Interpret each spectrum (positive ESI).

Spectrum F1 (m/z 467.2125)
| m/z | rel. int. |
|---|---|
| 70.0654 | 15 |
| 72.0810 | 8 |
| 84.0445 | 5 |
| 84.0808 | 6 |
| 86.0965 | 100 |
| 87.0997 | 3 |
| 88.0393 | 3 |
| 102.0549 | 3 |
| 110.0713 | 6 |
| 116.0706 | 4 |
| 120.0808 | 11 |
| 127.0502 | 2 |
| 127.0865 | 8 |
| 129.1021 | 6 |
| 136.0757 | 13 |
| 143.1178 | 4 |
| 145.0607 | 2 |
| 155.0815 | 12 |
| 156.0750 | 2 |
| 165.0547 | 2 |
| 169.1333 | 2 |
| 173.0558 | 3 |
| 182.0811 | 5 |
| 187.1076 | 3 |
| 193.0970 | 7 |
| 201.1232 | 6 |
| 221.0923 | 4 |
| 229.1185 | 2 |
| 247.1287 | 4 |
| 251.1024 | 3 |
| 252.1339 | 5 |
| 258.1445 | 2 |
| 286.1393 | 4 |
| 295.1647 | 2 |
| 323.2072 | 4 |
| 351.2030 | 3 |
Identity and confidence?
Small ions: 155.0815 C7H11N2O2+, 136.0757 C8H10NO+, 120.0808 C8H10N+, 86.0965 C5H12N+, 84.0808 C5H10N+, 72.0810 C4H10N+, 70.0654 C4H8N+. Commonly read as 86.0965 (leucine or isoleucine immonium), 70.0654 (proline immonium), though other structures fit. Candidate ion formulas, none certain: C21H31N4O8+, score 0.17. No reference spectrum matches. RT 100 s.

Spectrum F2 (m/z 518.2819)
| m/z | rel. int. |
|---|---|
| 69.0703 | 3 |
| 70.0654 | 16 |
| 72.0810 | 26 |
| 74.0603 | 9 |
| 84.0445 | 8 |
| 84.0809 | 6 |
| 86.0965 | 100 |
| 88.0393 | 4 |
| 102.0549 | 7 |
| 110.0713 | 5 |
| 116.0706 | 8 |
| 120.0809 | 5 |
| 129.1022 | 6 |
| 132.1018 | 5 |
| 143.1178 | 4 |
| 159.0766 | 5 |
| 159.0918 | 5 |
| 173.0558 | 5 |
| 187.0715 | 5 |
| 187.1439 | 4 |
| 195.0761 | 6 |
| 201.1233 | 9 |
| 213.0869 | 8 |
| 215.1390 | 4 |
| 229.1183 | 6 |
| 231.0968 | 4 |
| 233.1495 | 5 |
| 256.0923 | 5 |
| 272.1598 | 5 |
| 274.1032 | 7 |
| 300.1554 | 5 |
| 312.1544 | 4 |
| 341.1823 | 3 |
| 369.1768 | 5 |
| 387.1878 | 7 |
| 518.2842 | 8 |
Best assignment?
Small ions: 116.0706 C5H10NO2+, 102.0549 C4H8NO2+, 86.0965 C5H12N+, 84.0809 C5H10N+, 84.0445 C4H6NO+, 74.0603 C3H8NO+, 72.0810 C4H10N+, 70.0654 C4H8N+. Commonly read as 86.0965 (leucine or isoleucine immonium), 70.0654 (proline immonium), though other structures fit. Candidate ion formulas, none certain: C22H40N5O9+, score 0.28. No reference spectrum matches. RT 100 s.

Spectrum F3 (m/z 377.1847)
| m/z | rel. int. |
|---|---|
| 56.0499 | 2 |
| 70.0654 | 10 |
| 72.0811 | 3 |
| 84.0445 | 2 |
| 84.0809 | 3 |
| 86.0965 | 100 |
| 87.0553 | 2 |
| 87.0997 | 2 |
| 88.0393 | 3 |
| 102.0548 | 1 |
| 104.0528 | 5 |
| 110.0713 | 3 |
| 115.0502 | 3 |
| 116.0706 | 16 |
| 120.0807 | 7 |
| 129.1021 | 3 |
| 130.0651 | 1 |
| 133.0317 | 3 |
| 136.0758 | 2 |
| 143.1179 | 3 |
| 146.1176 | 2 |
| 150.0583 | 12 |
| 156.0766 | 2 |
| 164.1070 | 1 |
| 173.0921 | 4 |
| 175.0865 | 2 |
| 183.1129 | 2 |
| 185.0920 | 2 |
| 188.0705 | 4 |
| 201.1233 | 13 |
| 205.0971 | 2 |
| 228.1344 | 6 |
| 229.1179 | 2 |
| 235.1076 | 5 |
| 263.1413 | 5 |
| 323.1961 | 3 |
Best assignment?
Small ions: 120.0807 C8H10N+, 116.0706 C5H10NO2+, 86.0965 C5H12N+, 70.0654 C4H8N+. Commonly read as 86.0965 (leucine or isoleucine immonium), though other structures fit. Candidate ion formulas, none certain: C15H29N4O5S+, score 0.12. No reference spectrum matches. RT 101 s.

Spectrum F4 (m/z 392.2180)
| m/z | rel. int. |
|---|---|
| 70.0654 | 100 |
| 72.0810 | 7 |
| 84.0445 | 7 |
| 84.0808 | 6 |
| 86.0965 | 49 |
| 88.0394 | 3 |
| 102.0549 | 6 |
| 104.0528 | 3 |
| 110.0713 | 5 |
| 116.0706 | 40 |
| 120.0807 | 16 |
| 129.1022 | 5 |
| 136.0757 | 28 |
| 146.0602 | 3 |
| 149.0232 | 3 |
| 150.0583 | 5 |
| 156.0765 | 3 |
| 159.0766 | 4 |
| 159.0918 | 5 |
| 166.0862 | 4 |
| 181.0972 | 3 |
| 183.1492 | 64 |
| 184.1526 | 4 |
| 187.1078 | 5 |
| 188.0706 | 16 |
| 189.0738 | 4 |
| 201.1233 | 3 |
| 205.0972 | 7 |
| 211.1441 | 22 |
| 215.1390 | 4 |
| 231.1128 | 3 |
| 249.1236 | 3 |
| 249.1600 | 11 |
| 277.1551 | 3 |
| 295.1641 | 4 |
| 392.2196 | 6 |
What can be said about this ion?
Assigned ions: 183.1492 C10H19N2O+, 86.0965 C5H12N+, 70.0654 C4H8N+. Tentatively Ile-Tyr-Pro, CCC(C)C(N)C(=O)NC(Cc1ccc(O)cc1)C(=O)N1CCCC1C(=O)O or a related isomer (C20H29N3O5, [M+H]+). Estimated probability 0.51. RT 102 s.
Possible structures for C20H29N3O5 [M+H]+ (probability): Ile-Tyr-Pro, CCC(C)C(N)C(=O)NC(Cc1ccc(O)cc1)C(=O)N1CCCC1C(=O)O, p=0.11; Leu-Tyr-Pro, CC(C)CC(N)C(=O)NC(Cc1ccc(O)cc1)C(=O)N1CCCC1C(=O)O, p=0.09; other, p=0.80

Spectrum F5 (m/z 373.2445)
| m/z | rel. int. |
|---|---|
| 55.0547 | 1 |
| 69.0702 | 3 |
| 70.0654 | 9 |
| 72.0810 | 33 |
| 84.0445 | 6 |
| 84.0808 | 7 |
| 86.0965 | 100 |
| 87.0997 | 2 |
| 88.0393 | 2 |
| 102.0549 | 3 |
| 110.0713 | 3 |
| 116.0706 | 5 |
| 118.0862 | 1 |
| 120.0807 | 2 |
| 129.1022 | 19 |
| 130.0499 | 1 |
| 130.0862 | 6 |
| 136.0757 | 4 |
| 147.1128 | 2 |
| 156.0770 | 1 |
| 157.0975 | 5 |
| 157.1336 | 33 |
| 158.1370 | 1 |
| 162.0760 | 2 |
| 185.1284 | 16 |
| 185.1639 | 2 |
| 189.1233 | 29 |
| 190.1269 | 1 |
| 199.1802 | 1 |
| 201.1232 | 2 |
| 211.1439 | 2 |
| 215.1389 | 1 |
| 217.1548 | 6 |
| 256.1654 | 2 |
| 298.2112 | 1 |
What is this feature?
Tentatively CCC(C)C(NC(=O)C(C)NC(=O)C(N)C(C)C)C(=O)NC(C)C(=O)O or a related isomer (C17H32N4O5, [M+H]+). Estimated probability 0.50. RT 102 s.

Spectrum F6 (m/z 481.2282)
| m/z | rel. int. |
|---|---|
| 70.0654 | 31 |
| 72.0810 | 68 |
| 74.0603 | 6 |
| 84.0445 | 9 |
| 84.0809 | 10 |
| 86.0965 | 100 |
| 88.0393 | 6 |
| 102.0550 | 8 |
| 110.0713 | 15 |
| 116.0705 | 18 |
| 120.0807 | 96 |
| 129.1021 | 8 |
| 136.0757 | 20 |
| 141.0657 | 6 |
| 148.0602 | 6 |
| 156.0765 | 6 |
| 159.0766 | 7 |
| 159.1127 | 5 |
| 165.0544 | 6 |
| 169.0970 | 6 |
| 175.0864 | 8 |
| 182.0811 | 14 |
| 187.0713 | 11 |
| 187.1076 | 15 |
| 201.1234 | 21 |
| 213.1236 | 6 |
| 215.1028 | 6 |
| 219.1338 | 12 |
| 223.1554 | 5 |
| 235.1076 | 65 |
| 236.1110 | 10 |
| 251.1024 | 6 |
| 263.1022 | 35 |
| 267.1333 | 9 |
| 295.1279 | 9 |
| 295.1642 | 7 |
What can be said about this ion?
Ion formula probably C22H33N4O8+. This spectrum alone may not be enough to confirm it. Estimated probability 0.62. RT 104 s.

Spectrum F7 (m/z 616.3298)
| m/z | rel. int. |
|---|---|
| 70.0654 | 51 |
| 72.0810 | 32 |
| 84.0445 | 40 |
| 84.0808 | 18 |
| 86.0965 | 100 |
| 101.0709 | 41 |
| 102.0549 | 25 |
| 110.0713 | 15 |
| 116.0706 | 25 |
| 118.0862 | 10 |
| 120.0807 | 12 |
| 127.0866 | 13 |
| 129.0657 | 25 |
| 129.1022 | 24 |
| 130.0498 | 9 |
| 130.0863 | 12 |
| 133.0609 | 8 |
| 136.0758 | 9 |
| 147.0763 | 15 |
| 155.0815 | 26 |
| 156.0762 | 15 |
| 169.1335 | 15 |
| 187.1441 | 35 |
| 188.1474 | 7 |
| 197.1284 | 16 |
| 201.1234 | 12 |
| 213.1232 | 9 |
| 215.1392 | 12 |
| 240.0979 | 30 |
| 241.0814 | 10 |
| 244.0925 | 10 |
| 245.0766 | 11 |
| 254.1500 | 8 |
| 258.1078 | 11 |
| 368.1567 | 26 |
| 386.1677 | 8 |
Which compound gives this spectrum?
Small ions: 155.0815 C7H11N2O2+, 116.0706 C5H10NO2+, 102.0549 C4H8NO2+, 101.0709 C4H9N2O+, 86.0965 C5H12N+, 84.0445 C4H6NO+, 72.0810 C4H10N+, 70.0654 C4H8N+. Commonly read as 86.0965 (leucine or isoleucine immonium), 84.0445 (glutamate or glutamine fragment), 70.0654 (proline immonium), though other structures fit. Formula: undetermined. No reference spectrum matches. RT 104 s.

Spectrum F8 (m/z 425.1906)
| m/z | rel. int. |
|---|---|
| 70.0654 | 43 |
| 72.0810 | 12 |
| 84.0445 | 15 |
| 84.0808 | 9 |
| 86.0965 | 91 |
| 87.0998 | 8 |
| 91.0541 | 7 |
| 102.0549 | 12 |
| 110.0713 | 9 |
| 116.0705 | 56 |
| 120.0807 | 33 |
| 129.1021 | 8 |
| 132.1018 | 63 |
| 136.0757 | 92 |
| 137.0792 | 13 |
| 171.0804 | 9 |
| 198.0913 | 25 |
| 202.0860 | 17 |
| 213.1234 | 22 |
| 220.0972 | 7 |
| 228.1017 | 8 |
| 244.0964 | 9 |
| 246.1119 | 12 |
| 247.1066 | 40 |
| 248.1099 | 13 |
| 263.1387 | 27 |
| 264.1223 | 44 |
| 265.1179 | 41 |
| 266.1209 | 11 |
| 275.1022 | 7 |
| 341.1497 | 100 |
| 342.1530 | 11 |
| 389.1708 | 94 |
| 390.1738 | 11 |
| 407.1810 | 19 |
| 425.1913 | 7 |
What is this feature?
Neutral losses: H2O to 407.1810, 2 H2O to 389.1708, C6H10O5 to 263.1387. Likely formula C20H28N2O8 ([M+H]+, ion C20H29N2O8+). Estimated probability 0.87. RT 105 s.
Possible structures for C20H28N2O8 [M+H]+ (probability): O=C(CNC(Cc1ccccc1)C(=O)N1CCCC1C(=O)O)C(O)C(O)C(O)CO (in silico), p=0.12; O=C(O)C1CCCN1C(=O)C(Cc1ccccc1)NCC1(O)OC(CO)C(O)C1O (in silico), p=0.04; other, p=0.84

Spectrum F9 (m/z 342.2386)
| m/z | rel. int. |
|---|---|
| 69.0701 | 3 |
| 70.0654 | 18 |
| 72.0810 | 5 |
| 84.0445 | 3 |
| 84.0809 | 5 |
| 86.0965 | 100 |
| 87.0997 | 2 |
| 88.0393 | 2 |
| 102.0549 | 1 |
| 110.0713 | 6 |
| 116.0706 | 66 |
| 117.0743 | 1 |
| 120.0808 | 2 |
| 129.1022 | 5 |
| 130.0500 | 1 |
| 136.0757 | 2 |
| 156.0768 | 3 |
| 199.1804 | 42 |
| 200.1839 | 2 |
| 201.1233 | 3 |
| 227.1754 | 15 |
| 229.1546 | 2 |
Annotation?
Fragments: 227.1754 C12H23N2O2+, 199.1804 C11H23N2O+, 116.0706 C5H10NO2+, 110.0713 C5H8N3+, 86.0965 C5H12N+, 70.0654 C4H8N+. Tentatively Ile-Ile-Pro, CCC(C)C(N)C(=O)NC(C(=O)N1CCCC1C(=O)O)C(C)CC or a related isomer (C17H31N3O4, [M+H]+). Likely class: Carboxylic acids and derivatives. Estimated probability 0.53. RT 106 s.
Possible structures for C17H31N3O4 [M+H]+ (probability): Ile-Ile-Pro, CCC(C)C(N)C(=O)NC(C(=O)N1CCCC1C(=O)O)C(C)CC, p=0.25; Ile-Leu-Pro, CCC(C)C(N)C(=O)NC(CC(C)C)C(=O)N1CCCC1C(=O)O, p=0.08; Leu-Ile-Pro, CCC(C)C(NC(=O)C(N)CC(C)C)C(=O)N1CCCC1C(=O)O, p=0.05; Leu-Leu-Pro, CC(C)CC(N)C(=O)NC(CC(C)C)C(=O)N1CCCC1C(=O)O, p=0.05; other, p=0.57

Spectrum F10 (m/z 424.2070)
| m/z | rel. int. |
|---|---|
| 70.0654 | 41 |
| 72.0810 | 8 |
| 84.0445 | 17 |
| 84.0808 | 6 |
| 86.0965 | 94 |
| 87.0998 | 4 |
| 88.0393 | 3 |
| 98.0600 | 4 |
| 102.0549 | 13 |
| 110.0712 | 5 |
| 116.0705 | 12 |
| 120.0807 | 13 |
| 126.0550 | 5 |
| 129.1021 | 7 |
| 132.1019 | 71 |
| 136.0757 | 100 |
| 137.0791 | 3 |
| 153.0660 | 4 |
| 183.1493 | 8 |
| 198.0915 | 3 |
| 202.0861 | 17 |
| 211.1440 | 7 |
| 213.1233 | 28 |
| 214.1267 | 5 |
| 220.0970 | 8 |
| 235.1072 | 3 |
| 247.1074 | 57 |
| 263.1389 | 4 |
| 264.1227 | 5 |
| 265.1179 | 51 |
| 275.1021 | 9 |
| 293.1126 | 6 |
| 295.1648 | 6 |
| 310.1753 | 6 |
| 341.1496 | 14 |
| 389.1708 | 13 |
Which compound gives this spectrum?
Neutral losses: H2O + NH3 to 389.1708. Main product ions: 136.0757 C8H10NO+, 86.0965 C5H12N+. Tentatively Glu-Leu-Tyr, CC(C)CC(NC(=O)C(N)CCC(=O)O)C(=O)NC(Cc1ccc(O)cc1)C(=O)O or a related isomer (C20H29N3O7, [M+H]+). Likely class: Polypeptides. Estimated probability 0.51. RT 106 s.

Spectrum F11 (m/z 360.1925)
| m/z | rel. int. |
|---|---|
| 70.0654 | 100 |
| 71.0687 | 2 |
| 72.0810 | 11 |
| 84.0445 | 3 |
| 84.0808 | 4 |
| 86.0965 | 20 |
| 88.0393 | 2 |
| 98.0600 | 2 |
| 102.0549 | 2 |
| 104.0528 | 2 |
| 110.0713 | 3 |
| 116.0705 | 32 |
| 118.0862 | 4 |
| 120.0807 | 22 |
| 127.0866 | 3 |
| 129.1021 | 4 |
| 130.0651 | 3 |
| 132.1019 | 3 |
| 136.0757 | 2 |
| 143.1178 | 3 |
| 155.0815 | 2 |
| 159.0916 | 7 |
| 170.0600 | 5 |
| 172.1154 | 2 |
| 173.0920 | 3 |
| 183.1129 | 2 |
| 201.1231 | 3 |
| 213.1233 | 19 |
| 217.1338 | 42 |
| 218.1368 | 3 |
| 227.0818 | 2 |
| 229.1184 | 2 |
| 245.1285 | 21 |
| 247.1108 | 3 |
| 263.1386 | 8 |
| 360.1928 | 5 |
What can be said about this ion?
Likely formula C19H25N3O4 ([M+H]+, ion C19H26N3O4+). Estimated probability 0.86. RT 107 s.
Possible structures for C19H25N3O4 [M+H]+ (probability): Pro-Phe-Pro, O=C(NC(Cc1ccccc1)C(=O)N1CCCC1C(=O)O)C1CCCN1, p=0.49; Phe-Pro-Pro, NC(Cc1ccccc1)C(=O)N1CCCC1C(=O)N1CCCC1C(=O)O, p=0.06; other, p=0.45

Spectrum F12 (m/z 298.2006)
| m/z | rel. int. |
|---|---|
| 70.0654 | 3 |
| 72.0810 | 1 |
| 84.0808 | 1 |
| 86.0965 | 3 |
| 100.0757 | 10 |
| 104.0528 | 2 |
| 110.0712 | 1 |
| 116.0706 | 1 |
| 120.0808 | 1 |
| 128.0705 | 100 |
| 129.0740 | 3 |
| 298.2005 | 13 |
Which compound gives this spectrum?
The ion is C16H28NO4+. A better scan would help confirm this. Estimated probability 0.92. RT 109 s.

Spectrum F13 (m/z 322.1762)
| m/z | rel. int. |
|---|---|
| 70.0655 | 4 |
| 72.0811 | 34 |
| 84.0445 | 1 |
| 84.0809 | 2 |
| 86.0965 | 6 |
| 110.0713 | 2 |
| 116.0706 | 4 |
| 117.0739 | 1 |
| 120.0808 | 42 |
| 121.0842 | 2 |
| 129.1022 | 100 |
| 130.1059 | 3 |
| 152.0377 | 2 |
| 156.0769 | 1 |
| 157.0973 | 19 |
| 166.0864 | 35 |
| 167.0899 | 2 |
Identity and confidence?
Main product ions: 166.0864 C9H12NO2+, 129.1022 C6H13N2O+, 120.0808 C8H10N+, 72.0811 C4H10N+. Tentatively Val-Gly-Phe, CC(C)C(N)C(=O)NCC(=O)NC(Cc1ccccc1)C(=O)O or a related isomer (C16H23N3O4, [M+H]+). Estimated probability 0.68. RT 111 s.
Possible structures for C16H23N3O4 [M+H]+ (probability): Val-Gly-Phe, CC(C)C(N)C(=O)NCC(=O)NC(Cc1ccccc1)C(=O)O, p=0.68; other, p=0.32

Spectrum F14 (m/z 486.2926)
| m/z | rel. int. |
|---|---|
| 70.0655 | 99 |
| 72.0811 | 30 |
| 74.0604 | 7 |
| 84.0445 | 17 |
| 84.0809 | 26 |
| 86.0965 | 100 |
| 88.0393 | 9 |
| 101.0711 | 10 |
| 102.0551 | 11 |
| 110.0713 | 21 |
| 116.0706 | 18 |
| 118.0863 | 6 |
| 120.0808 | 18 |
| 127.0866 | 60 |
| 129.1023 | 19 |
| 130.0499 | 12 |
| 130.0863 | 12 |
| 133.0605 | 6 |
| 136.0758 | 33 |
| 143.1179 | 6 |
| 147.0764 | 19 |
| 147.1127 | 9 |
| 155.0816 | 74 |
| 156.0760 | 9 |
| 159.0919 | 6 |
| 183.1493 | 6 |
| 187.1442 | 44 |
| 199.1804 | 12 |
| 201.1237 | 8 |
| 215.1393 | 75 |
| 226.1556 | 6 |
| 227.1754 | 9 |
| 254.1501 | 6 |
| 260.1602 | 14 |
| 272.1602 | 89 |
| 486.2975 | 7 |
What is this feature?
Main product ions: 272.1602 C12H22N3O4+, 215.1393 C10H19N2O3+, 155.0816 C7H11N2O2+, 127.0866 C6H11N2O+, 86.0965 C5H12N+, 70.0655 C4H8N+. Ion formula probably C22H40N5O7+. Estimated probability 0.64. RT 111 s.
Possible structures for C22H39N5O7 [M+H]+ (probability): CC(C)CC(N)C(=O)NC(C(=O)NCC(=O)N1CCCC1C(=O)NC(C(=O)O)C(C)C)C(C)O (in silico), p=0.11; other, p=0.89

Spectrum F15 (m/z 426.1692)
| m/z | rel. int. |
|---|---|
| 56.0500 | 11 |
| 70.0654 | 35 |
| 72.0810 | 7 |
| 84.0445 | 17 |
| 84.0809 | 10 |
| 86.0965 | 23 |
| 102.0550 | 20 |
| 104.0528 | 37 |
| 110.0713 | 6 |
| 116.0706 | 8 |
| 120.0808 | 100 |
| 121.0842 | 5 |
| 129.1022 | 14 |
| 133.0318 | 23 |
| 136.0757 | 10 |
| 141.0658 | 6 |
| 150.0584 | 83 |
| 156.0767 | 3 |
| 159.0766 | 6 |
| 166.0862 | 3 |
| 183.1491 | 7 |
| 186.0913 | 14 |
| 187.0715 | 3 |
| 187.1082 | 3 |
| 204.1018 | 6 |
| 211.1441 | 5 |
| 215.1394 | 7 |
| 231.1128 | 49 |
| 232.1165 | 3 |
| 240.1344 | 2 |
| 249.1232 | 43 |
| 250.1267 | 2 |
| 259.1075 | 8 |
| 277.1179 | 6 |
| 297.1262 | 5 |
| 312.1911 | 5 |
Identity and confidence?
Assigned ions: 231.1128 C13H15N2O2+, 150.0584 C5H12NO2S+, 120.0808 C8H10N+. Likely formula C19H27N3O6S ([M+H]+, ion C19H28N3O6S+). Estimated probability 0.87. RT 113 s.
Possible structures for C19H27N3O6S [M+H]+ (probability): Glu-Phe-Met, CSCCC(NC(=O)C(Cc1ccccc1)NC(=O)C(N)CCC(=O)O)C(=O)O, p=0.15; Phe-Glu-Met, CSCCC(NC(=O)C(CCC(=O)O)NC(=O)C(N)Cc1ccccc1)C(=O)O, p=0.04; other, p=0.81

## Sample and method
Source given for the study: environmental samples
Mass spectrometer: Q Exactive
Preparation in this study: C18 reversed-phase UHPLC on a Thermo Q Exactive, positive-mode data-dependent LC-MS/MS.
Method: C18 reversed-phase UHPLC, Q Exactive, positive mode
Title: EMP 500 Metabolomics
